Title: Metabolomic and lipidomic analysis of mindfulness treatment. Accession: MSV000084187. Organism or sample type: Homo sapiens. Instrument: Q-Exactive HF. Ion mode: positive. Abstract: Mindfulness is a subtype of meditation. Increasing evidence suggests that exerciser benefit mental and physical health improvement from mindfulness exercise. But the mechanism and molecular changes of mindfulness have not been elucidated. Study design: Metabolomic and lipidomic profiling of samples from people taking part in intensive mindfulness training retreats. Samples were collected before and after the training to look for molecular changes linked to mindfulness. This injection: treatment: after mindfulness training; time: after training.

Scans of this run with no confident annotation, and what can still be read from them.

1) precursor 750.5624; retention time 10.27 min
184.0729 100 C5H15NO4P+
86.0968 17 C5H12N+
750.5597 12 C40H81NO9P+ (precursor)
124.9998 10 C2H6O4P+
60.0814 3
71.0736 1
-> The ion is C40H81NO9P+. Class: Glycerophospholipids. (p = 1.00)

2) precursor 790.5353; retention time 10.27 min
649.5176 100
184.0729 28 C5H15NO4P+
67.0548 27 C5H7+
81.0703 26 C6H9+
95.0857 24 C7H11+
91.0545 22 C7H7+
93.0702 20 C7H9+
79.0548 19 C6H7+
69.0704 16 C5H9+
131.0854 13 C10H11+
-> The ion is C45H77NO8P+. Class: Glycerophospholipids. (p = 1.00)

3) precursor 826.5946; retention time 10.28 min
184.0729 100 C5H15NO4P+
86.0968 18 C5H12N+
124.9996 11 C2H6O4P+
826.5948 9 C46H85NO9P+ (precursor)
60.0814 3
104.1068 1
71.0733 1
-> Ion C46H85NO9P+, likely [M+H]+ of C46H84NO9P; structure open. Class: Glycerophospholipids. (p = 0.87)

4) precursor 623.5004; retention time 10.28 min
623.5016 100 C41H67O4+ (precursor)
91.0545 37 C7H7+
95.0857 29 C7H11+
67.0547 29 C5H7+
81.0702 26 C6H9+
79.0546 26 C6H7+
57.0705 25 C4H9+
93.0701 21 C7H9+
71.0860 20 C5H11+
105.0699 19 C8H9+
-> Best ion formula, uncertain: C41H67O4+.

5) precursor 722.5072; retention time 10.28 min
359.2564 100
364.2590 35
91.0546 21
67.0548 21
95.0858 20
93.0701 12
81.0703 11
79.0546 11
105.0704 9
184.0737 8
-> The ion is C41H73NO7P+.

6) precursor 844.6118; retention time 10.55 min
264.2678 100 C18H34N+
844.6143 26 C46H86NO12+ (precursor)
252.2686 10 C17H34N+
502.4963 8
184.0731 8
282.2789 7 C18H36NO+
520.5085 6 C34H66NO2+
82.0654 5 C5H8N+
85.0287 5 C4H5O2+
504.5129 3
-> Probably Hex2Cer 34:1;O2, C46H87NO13, as [M+H-H2O]+. (p = 0.76)

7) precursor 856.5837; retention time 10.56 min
146.9812 100 C2H5NaO4P+
86.0967 90 C5H12N+
856.5787 88 C48H84NNaO8P+ (precursor)
673.5149 39
797.5039 28
67.0547 18 C5H7+
95.0858 10 C7H11+
184.0735 8
81.0704 7 C6H9+
71.0735 6
-> Ion C48H84NNaO8P+, likely [M+Na]+ of C48H84NO8P; structure open. Class: Glycerophospholipids. (p = 0.89)

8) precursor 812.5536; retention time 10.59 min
146.9814 100 C2H5NaO4P+
812.5563 94 C46H80NNaO7P+ (precursor)
184.0729 78
86.0968 69 C5H12N+
753.4811 43 C43H71NaO7P+
185.0768 20
279.2677 19 C19H35O+
186.0775 17
629.4877 16
95.0859 14 C7H11+
-> Probably PC O-38:7, C46H80NO7P, as [M+Na]+. (p = 0.86)

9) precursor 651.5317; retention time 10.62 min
651.5324 100 C43H71O4+ (precursor)
91.0546 37 C7H7+
67.0547 31 C5H7+
81.0703 30 C6H9+
79.0546 26 C6H7+
93.0701 26 C7H9+
95.0859 25 C7H11+
57.0705 25 C4H9+
105.0701 19 C8H9+
131.0849 19 C10H11+
-> Best ion formula, uncertain: C43H71O4+.

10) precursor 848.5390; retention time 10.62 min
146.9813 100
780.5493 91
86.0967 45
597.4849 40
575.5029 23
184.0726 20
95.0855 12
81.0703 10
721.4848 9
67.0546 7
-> Low-mass fragments fit 95.0855 C7H11+, 86.0967 C5H12N+, 81.0703 C6H9+, 67.0546 C5H7+. No confident formula. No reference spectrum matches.

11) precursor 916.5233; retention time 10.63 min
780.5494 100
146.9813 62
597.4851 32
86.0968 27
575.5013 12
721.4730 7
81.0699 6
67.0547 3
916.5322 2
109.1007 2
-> Low-mass fragments fit 86.0968 C5H12N+, 81.0699 C6H9+. No confident formula. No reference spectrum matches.

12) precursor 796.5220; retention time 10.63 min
184.0729 100
86.0968 35 C5H12N+
796.5214 16 C42H80KNO8P+ (precursor)
124.9998 9
162.9556 7 C2H5KO4P+
737.4508 5 C39H71KO8P+
185.0762 4
71.0733 4
60.0815 2
186.0766 2
-> Probably PC 34:2, C42H80NO8P, as [M+K]+. Another ion of the same compound would help confirm this. (p = 0.74)

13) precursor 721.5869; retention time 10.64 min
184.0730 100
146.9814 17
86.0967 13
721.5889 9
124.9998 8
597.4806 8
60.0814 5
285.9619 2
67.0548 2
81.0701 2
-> Low-mass fragments fit 86.0967 C5H12N+, 60.0814 C3H10N+. No confident formula. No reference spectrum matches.

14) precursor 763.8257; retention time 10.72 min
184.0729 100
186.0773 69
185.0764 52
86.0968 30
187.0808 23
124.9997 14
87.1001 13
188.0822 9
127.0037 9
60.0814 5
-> Low-mass fragments fit 86.0968 C5H12N+, 60.0814 C3H10N+. No confident formula. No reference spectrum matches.

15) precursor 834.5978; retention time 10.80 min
184.0728 100 C5H15NO4P+
86.0968 18 C5H12N+
834.6006 10 C48H85NO8P+ (precursor)
124.9997 10 C2H6O4P+
60.0815 3
-> Probably PC 40:6, C48H84NO8P, as [M+H]+. This scan alone may not settle the call. (p = 0.87)

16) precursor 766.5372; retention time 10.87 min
625.5173 100
184.0727 49 C5H15NO4P+
95.0857 28 C7H11+
81.0703 27 C6H9+
91.0545 24 C7H7+
339.2882 24 C21H39O3+
67.0548 22 C5H7+
79.0546 15 C6H7+
93.0701 15 C7H9+
69.0703 14 C5H9+
-> The ion is C43H77NO8P+. Class: Glycerophospholipids. (p = 0.99)

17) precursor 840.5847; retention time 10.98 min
146.9814 100 C2H5NaO4P+
86.0968 94 C5H12N+
840.5866 89 C48H84NNaO7P+ (precursor)
69.0704 54 C5H9+
781.5081 41
83.0859 39 C6H11+
97.1013 33 C7H13+
657.5164 26
184.0727 23
95.0858 10 C7H11+
-> Probably PC O-40:7, C48H84NO7P, as [M+Na]+. (p = 0.78)

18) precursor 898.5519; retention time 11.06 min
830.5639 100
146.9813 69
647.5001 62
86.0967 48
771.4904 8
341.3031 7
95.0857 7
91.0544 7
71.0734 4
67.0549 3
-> Low-mass fragments fit 95.0857 C7H11+, 91.0544 C7H7+, 86.0967 C5H12N+. No confident formula. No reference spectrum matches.

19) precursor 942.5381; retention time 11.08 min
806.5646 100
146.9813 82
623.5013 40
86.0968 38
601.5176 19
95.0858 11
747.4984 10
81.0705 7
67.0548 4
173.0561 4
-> Low-mass fragments fit 95.0858 C7H11+, 86.0968 C5H12N+, 81.0705 C6H9+. No confident formula. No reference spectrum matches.

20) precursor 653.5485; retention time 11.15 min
653.5486 100 C43H73O4+ (precursor)
91.0543 35 C7H7+
81.0699 27 C6H9+
67.0548 13 C5H7+
71.0858 13 C5H11+
95.0853 13 C7H11+
57.0704 13 C4H9+
131.0854 11 C10H11+
93.0697 11 C7H9+
79.0543 9 C6H7+
-> Ion C43H73O4+, likely [M+H-H2O]+ of C43H74O5; structure open. Class: Glycerolipids. (p = 0.84)

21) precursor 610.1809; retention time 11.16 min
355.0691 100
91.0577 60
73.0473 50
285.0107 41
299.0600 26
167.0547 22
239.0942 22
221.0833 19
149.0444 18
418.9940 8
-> Likely siloxane background ion. (p = 0.95)

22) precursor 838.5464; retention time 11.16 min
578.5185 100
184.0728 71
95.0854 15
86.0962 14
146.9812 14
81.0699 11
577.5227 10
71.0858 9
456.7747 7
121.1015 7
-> Low-mass fragments fit 121.1015 C9H13+, 95.0854 C7H11+, 86.0962 C5H12N+, 81.0699 C6H9+, 71.0858 C5H11+. No confident formula. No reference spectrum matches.

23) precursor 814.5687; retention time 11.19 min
814.5705 100 C46H82NNaO7P+ (precursor)
146.9813 99 C2H5NaO4P+
86.0967 63 C5H12N+
184.0728 46
755.4941 35
81.0703 16 C6H9+
95.0858 15 C7H11+
185.0763 15
67.0548 15 C5H7+
186.0775 12
-> Tentatively the lipid PC O-38:6 (C46H82NO7P, [M+Na]+). This scan alone may not settle the call. (p = 0.59)

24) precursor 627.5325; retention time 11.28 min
627.5330 100 C41H71O4+ (precursor)
341.3039 70 C21H41O3+
95.0858 40 C7H11+
91.0545 35 C7H7+
81.0703 31 C6H9+
57.0705 31 C4H9+
67.0548 29 C5H7+
71.0860 25 C5H11+
119.0854 20 C9H11+
105.0700 20 C8H9+
-> Best ion formula, uncertain: C41H71O4+.

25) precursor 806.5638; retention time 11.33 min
146.9813 100 C2H5NaO4P+
806.5645 89 C44H82NNaO8P+ (precursor)
86.0967 49 C5H12N+
623.4988 31 C39H68NaO4+
747.4917 24 C41H73NaO8P+
601.5168 12 C37H70NaO4+
81.0702 10 C6H9+
95.0857 10 C7H11+
184.0729 9
93.0701 8 C7H9+
-> Ion C44H82NNaO8P+, likely [M+Na]+ of C44H82NO8P; structure open. Class: Glycerophospholipids. (p = 0.83)

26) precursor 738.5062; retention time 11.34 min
120.9661 100
738.5023 96 C39H74NNaO8P+ (precursor)
164.0077 90 C2H8NNaO4P+
95.0856 26 C7H11+
81.0704 22 C6H9+
575.4997 15 C35H68NaO4+
597.4841 14 C37H66NaO4+
67.0548 14 C5H7+
146.9813 13 C2H5NaO4P+
695.4656 9 C37H69NaO8P+
-> The ion is C39H74NNaO8P+. Class: Glycerophospholipids. (p = 0.97)

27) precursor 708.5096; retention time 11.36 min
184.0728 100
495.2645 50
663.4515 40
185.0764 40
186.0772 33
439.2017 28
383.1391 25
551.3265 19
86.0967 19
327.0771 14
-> Low-mass fragments fit 86.0967 C5H12N+. No confident formula. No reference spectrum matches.

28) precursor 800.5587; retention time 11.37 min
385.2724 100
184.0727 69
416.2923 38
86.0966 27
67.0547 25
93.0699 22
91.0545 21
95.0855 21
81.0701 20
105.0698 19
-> Low-mass fragments fit 105.0698 C8H9+, 95.0855 C7H11+, 93.0699 C7H9+, 91.0545 C7H7+, 86.0966 C5H12N+, 81.0701 C6H9+, 67.0547 C5H7+. No confident formula. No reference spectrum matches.

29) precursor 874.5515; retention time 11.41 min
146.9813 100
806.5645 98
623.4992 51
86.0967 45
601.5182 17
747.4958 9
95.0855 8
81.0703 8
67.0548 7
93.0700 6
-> Low-mass fragments fit 95.0855 C7H11+, 93.0700 C7H9+, 86.0967 C5H12N+, 81.0703 C6H9+, 67.0548 C5H7+. No confident formula. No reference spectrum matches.

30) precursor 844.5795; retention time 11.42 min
184.0728 100 C5H15NO4P+
86.0968 33 C5H12N+
146.9816 28
206.9795 8
661.5126 8
124.9995 7 C2H6O4P+
206.9555 4
785.5036 3
71.0734 3
95.0863 2
-> Best ion formula, uncertain: C49H83NO8P+.

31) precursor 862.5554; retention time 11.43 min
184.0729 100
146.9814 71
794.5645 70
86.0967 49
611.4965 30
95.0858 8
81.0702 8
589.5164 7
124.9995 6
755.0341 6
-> Low-mass fragments fit 95.0858 C7H11+, 86.0967 C5H12N+, 81.0702 C6H9+. No confident formula. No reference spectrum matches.

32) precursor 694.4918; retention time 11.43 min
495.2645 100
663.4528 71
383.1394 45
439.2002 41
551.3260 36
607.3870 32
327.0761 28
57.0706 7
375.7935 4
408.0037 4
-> Losses from the precursor: CH5N to 663.4528. Candidate ion formulas, none certain: C36H74NO7P2+ (88% of fragment height). The first would be C36H73NO7P2 as [M+H]+. If C36H74NO7P2+: peaks explained: 663.4528 C35H69O7P2+, 607.3870 C31H61O7P2+, 551.3260 C27H53O7P2+, 495.2645 C23H45O7P2+, 439.2002 C19H37O7P2+, 383.1394 C15H29O7P2+, 327.0761 C11H21O7P2+, 57.0706 C4H9+. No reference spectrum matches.

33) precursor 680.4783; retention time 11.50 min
495.2655 100 C30H40O4P+
663.4520 71 C42H64O4P+
439.2022 65 C26H32O4P+
383.1388 44
551.3293 37 C34H48O4P+
327.0769 33
607.3881 29
57.0706 14 C4H9+
327.0392 4
-> Likely Tris(2,4-di-tert-butylphenyl)phosphate, CC(C)(C)c1ccc(OP(=O)(Oc2ccc(C(C)(C)C)cc2C(C)(C)C)Oc2ccc(C(C)(C)C)cc2C(C)(C)C)c(C(C)(C)C)c1 (C42H63O4P, [M+NH4]+). Class: Organic phosphoric acids and derivatives. (p = 0.84).
Structure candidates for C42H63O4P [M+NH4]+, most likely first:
- Tris(2,4-di-tert-butylphenyl)phosphate, CC(C)(C)c1ccc(OP(=O)(Oc2ccc(C(C)(C)C)cc2C(C)(C)C)Oc2ccc(C(C)(C)C)cc2C(C)(C)C)c(C(C)(C)C)c1, p=0.84
- something else, p=0.16

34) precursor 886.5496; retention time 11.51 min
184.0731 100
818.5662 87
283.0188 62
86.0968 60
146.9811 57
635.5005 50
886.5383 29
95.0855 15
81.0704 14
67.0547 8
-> Low-mass fragments fit 95.0855 C7H11+, 86.0968 C5H12N+, 81.0704 C6H9+, 67.0547 C5H7+. No confident formula. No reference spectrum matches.
